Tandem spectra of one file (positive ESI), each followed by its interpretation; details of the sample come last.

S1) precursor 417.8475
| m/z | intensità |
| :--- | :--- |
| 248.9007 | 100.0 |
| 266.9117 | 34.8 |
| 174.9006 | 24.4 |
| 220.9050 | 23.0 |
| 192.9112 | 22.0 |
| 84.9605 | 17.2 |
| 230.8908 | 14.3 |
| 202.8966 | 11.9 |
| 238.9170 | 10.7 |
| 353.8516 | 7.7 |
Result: Reads as inorganic or metal-containing ion. Estimated probability 0.80. RT = 1.1 min

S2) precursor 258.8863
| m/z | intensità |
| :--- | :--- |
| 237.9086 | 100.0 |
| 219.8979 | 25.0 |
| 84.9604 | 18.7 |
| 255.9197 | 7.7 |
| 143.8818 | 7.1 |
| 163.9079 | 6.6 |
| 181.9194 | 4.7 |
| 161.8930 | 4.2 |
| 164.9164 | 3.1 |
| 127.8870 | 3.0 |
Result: Reads as inorganic or metal-containing ion. Estimated probability 0.80. RT = 1.5 min

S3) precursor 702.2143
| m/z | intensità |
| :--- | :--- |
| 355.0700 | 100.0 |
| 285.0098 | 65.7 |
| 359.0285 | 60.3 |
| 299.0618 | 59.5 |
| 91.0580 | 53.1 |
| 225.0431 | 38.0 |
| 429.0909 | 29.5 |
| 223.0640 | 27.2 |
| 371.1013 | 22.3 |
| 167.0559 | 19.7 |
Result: Reads as siloxane background ion. Estimated probability 0.95. RT = 9.9 min

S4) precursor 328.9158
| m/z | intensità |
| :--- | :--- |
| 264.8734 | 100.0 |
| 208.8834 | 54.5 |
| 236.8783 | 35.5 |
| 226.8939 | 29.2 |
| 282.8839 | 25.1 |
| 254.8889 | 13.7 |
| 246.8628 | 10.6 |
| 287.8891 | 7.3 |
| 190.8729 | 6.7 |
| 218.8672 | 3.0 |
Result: Reads as inorganic or metal-containing ion. Estimated probability 0.80. RT = 1.1 min

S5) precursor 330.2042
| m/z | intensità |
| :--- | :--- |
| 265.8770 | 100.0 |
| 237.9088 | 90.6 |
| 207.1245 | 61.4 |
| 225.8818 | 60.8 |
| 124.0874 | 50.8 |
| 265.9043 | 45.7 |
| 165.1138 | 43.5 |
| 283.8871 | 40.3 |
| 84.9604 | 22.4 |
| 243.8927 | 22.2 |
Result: No confident formula. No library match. RT = 14.1 min

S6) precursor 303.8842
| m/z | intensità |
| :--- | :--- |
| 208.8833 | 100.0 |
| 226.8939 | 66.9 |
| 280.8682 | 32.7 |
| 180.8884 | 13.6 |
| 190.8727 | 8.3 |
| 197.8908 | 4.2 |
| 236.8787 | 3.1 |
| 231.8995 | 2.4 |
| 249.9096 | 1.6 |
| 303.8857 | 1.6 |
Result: Reads as inorganic or metal-containing ion. Estimated probability 0.80. RT = 1.7 min

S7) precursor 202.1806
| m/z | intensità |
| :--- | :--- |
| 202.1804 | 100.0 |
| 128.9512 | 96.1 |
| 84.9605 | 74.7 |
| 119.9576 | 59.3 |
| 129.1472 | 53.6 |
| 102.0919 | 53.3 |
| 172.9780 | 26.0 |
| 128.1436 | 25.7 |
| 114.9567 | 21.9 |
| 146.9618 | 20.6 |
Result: No confident formula. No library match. RT = 1.1 min

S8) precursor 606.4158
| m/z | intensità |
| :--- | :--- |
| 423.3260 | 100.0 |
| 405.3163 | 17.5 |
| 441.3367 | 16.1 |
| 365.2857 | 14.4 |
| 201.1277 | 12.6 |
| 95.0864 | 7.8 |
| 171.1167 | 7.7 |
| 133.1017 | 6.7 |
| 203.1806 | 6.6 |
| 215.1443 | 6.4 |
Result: Ion formula probably C38H56NO5+. RT = 1.1 min

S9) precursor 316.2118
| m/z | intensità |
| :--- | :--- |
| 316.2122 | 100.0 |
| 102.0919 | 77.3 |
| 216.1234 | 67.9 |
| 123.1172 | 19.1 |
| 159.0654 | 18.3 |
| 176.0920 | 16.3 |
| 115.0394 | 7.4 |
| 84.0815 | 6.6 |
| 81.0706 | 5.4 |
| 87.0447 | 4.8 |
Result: Tentatively COC(=O)CCC(=O)OCCN1C(C)(C)CC(O)CC1(C)C (C16H29NO5, [M+H]+). Estimated probability 0.63. RT = 1.1 min.
Possible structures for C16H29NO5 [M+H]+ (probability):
  COC(=O)CCC(=O)OCCN1C(C)(C)CC(O)CC1(C)C 0.63
  C=C(CC(=O)OC)OOCCN1C(C)(C)CC(O)CC1(C)C 0.06
  COC(=O)CCC(=O)OCCN1C(C)(C)CCC(O)C1(C)C 0.03
  something else 0.28

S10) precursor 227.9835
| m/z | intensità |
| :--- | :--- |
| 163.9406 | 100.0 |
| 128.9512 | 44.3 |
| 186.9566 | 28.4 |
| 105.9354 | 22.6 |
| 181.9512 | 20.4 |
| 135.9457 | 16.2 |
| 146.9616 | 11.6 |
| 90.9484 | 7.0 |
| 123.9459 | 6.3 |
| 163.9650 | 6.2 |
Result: Reads as inorganic or metal-containing ion. Estimated probability 0.80. RT = 1.2 min

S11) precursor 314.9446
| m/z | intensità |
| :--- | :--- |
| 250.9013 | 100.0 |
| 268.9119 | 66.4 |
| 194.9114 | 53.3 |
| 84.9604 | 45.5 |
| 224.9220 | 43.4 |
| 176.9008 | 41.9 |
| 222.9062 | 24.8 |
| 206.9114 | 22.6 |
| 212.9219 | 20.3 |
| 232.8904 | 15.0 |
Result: Reads as inorganic or metal-containing ion. Estimated probability 0.80. RT = 1.1 min

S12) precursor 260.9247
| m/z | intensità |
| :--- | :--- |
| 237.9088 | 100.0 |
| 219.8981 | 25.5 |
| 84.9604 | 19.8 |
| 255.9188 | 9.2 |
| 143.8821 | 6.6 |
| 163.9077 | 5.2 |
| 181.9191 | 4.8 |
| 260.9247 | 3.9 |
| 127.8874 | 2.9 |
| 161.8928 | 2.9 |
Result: Reads as inorganic or metal-containing ion. Estimated probability 0.80. RT = 1.3 min

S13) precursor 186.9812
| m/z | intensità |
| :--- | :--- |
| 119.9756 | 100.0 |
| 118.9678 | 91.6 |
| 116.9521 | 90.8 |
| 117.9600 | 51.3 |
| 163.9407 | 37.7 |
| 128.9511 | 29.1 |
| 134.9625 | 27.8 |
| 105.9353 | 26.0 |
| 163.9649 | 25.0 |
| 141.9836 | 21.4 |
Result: Reads as inorganic or metal-containing ion. Estimated probability 0.80. RT = 1.1 min

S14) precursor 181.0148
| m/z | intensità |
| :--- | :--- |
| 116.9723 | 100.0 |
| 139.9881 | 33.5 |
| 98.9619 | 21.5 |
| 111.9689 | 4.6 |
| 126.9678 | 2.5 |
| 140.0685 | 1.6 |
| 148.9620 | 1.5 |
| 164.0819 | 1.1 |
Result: Reads as inorganic or metal-containing ion. Estimated probability 0.80. RT = 1.1 min

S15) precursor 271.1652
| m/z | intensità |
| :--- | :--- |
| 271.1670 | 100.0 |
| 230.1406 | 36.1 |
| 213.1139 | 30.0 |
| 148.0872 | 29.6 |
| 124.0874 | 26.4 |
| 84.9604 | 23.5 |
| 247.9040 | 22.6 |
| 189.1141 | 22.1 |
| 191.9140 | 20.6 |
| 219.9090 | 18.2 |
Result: Ion formula probably C13H23N2O4+. This ion alone may not settle the call. RT = 1.1 min

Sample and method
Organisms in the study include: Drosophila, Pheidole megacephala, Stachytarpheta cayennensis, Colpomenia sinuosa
Acquired on: Q Exactive
Preparation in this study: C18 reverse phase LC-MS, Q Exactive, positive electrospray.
Sample metadata: latitude and longitude as deposited: 21.63 N, 158.04 W; method: C18 reverse phase, positive mode, Q Exactive; extract: methanol-water (7:3)
Project: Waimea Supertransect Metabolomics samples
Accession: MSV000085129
